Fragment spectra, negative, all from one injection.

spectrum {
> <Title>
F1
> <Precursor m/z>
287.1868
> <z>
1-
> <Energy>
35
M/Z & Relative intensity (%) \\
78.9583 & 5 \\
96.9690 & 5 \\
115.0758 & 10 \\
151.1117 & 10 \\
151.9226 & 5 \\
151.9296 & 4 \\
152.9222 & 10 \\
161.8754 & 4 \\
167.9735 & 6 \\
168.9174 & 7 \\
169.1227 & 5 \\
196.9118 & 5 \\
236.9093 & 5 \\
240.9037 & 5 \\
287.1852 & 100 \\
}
Ion formula probably C15H27O5-. RT = 7.7 min

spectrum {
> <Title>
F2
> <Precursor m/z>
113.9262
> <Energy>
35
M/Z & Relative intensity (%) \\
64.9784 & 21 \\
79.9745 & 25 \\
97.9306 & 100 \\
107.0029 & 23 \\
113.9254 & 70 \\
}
Reads as inorganic or metal-containing ion. (p = 0.65). RT = 7.3 min

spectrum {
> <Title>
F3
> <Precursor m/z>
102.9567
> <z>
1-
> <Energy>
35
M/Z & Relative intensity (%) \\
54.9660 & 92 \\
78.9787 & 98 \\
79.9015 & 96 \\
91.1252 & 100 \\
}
Reads as inorganic or metal-containing ion. (p = 0.65). RT = 5.4 min

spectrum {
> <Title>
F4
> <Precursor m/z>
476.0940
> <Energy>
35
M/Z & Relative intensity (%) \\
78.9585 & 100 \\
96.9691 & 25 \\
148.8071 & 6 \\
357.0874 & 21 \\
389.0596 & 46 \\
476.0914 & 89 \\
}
Reads as inorganic or metal-containing ion. (p = 0.80). RT = 5.3 min

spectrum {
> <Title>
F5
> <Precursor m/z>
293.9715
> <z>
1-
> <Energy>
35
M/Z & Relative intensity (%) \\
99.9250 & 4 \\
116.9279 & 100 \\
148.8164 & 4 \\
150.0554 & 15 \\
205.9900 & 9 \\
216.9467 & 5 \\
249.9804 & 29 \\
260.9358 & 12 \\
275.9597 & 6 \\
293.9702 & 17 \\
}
Reads as inorganic or metal-containing ion. (p = 0.80). RT = 7.4 min

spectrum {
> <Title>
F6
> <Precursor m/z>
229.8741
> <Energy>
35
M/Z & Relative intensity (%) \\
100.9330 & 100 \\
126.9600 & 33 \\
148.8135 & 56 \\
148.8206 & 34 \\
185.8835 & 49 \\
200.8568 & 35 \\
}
Reads as inorganic or metal-containing ion. (p = 0.65). RT = 5.3 min

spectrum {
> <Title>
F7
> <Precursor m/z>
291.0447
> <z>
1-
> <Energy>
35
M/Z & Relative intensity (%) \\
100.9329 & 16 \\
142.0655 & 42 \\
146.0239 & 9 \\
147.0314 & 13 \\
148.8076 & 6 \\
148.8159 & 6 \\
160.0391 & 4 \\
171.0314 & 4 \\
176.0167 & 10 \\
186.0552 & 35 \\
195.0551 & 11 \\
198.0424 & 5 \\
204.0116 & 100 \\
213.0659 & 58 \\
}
Ion formula probably C13H11N2O4S-. This scan alone may not settle the call. (p = 0.72). RT = 5.7 min

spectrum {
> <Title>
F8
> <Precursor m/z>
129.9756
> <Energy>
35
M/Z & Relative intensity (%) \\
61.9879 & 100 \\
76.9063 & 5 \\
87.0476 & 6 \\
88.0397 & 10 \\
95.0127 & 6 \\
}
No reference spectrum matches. No formula scored well. The spectrum may be mixed. RT = 6.7 min

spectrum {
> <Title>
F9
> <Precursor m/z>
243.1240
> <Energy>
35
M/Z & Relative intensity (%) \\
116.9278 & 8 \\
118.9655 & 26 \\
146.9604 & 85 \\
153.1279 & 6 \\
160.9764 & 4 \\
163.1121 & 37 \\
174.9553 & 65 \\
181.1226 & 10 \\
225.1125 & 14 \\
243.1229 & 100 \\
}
Ion formula C12H19O5-; adduct and structure open. This scan alone may not settle the call. Much of the strong signal is not assigned to this ion. RT = 7.8 min

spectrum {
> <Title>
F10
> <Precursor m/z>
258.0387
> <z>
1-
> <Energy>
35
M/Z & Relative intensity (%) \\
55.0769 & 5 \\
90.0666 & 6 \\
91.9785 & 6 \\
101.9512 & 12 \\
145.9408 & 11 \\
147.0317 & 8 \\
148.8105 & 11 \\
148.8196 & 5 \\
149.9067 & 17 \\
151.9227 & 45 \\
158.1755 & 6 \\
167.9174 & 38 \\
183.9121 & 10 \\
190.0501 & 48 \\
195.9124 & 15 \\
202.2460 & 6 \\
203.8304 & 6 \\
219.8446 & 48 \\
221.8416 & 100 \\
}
Ion formula C11H9NNaO5-; adduct and structure open. Another ion of the same compound would help confirm this. Much of the strong signal is not assigned to this ion. The spectrum may be mixed. RT = 6.0 min

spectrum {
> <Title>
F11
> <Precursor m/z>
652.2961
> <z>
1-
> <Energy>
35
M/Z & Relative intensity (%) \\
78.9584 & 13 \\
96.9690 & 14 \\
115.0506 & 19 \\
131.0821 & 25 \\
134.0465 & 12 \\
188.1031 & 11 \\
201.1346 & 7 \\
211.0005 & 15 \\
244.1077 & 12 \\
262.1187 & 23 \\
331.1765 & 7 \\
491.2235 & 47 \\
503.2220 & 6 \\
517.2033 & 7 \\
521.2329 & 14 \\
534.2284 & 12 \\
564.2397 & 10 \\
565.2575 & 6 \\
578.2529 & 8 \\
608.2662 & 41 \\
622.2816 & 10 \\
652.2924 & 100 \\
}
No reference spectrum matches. No formula scored well. Losses from the precursor: CH2O to 622.2816. RT = 7.2 min

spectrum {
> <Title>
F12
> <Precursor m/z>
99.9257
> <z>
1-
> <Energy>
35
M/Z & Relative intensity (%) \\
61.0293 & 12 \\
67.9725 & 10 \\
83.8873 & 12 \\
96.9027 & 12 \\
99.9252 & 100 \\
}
Reads as inorganic or metal-containing ion. (p = 0.65). RT = 7.4 min

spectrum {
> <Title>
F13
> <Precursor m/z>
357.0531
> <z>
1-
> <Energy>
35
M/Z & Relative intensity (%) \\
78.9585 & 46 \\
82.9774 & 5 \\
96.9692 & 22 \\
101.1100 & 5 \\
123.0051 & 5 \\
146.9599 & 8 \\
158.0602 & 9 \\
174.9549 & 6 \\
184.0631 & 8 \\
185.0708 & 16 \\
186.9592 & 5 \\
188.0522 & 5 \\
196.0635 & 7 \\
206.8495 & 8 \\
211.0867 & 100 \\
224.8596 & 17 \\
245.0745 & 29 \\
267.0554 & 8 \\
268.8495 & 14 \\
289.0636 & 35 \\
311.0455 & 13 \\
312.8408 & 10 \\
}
Ion formula probably C15H14N2NaO5S-. Another ion of the same compound would help confirm this. (p = 0.85). RT = 6.3 min

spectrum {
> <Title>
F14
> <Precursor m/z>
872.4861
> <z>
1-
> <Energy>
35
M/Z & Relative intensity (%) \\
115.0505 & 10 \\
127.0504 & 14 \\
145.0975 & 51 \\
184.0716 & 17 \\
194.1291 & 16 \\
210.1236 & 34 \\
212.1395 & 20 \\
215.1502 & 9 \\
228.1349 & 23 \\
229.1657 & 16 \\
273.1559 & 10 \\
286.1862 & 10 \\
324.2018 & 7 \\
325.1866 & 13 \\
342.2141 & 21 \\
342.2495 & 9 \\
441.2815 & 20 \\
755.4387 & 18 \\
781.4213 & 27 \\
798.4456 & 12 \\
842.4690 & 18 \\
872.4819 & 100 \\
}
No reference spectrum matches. No formula scored well. Losses from the precursor: CH2O to 842.4690. RT = 6.6 min

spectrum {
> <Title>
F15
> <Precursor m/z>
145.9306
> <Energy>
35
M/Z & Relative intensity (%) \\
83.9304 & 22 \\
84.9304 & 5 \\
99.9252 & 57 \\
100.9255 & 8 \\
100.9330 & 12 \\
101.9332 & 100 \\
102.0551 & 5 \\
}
Reads as inorganic or metal-containing ion. (p = 0.80). RT = 5.6 min

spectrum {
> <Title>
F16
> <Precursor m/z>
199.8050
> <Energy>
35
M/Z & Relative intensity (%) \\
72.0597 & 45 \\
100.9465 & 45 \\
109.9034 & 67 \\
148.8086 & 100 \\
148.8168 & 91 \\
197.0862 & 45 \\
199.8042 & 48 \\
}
Reads as inorganic or metal-containing ion. (p = 0.65) The spectrum may be mixed. RT = 5.1 min

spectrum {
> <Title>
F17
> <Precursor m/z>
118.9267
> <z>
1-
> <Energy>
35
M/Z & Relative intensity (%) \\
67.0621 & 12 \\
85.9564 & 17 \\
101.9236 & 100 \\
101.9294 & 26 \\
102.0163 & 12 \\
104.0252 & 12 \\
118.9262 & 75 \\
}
Reads as inorganic or metal-containing ion. (p = 0.65). RT = 8.1 min

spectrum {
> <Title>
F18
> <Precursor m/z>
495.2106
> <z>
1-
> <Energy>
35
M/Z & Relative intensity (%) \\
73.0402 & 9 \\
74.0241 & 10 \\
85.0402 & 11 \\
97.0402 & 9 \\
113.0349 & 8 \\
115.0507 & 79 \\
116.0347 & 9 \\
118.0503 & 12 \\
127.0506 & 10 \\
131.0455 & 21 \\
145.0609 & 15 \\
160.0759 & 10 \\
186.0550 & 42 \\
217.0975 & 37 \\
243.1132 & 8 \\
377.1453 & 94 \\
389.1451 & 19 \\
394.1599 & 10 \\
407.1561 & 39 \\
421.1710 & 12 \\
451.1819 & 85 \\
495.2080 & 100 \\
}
Reads as metal adduct ion. (p = 0.50). RT = 7.5 min

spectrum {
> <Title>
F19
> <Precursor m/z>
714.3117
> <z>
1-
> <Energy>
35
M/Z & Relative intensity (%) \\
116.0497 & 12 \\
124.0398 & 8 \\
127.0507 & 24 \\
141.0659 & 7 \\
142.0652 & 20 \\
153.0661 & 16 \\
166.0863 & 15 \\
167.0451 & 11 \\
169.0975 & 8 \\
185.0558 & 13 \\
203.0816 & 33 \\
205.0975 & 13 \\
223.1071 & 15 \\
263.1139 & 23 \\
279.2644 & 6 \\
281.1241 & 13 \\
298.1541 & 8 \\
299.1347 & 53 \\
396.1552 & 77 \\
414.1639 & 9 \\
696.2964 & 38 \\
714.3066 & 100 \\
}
Ion formula probably C33H44N7O11-. (p = 0.55). RT = 8.1 min

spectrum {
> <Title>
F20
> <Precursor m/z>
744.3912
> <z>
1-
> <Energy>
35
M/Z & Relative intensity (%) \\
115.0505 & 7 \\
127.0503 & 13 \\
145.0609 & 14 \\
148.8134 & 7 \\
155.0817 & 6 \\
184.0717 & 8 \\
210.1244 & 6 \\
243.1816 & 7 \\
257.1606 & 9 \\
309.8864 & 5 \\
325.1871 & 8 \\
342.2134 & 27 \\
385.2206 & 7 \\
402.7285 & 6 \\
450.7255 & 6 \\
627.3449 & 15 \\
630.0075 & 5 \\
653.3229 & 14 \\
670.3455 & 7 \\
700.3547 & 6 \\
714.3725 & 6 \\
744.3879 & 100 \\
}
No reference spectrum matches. No formula scored well. Losses from the precursor: C3H9NO2 to 653.3229. RT = 7.6 min

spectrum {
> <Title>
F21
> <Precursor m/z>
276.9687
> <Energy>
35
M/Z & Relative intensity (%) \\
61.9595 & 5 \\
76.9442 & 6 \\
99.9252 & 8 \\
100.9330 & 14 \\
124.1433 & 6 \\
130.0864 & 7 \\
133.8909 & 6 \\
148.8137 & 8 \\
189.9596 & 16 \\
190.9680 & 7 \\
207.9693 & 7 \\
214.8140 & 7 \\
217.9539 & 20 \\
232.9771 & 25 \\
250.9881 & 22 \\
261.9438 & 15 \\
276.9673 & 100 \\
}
Reads as inorganic or metal-containing ion. (p = 0.80). RT = 7.4 min

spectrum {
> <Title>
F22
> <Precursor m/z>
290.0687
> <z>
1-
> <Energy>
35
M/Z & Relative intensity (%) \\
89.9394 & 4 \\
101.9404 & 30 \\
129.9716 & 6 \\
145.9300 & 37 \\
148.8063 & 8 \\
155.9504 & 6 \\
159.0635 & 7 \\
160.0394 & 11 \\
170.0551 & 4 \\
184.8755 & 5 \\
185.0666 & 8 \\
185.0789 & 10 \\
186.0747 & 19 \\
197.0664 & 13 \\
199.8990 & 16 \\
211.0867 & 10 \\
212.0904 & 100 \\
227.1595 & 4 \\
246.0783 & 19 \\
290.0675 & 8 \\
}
Ion formula C14H13N2O3S-; adduct and structure open. The selected precursor is its M+1 isotope peak. RT = 6.3 min

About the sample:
Source: Homo sapiens
Instrument: Thermo Fusion Tribrid Orbitrap
Preparation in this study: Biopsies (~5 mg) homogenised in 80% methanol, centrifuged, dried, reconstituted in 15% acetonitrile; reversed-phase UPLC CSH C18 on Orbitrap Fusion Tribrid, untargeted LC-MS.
Material: colon biopsy
Treatment: after FMT-AID
Clinical group: ulcerative colitis
Sample metadata: chromatography: Reversed phase; ACQUITY UPLC CSH C18 (100 x 1 mm, 1.7 um); factor: Post-FMT
Data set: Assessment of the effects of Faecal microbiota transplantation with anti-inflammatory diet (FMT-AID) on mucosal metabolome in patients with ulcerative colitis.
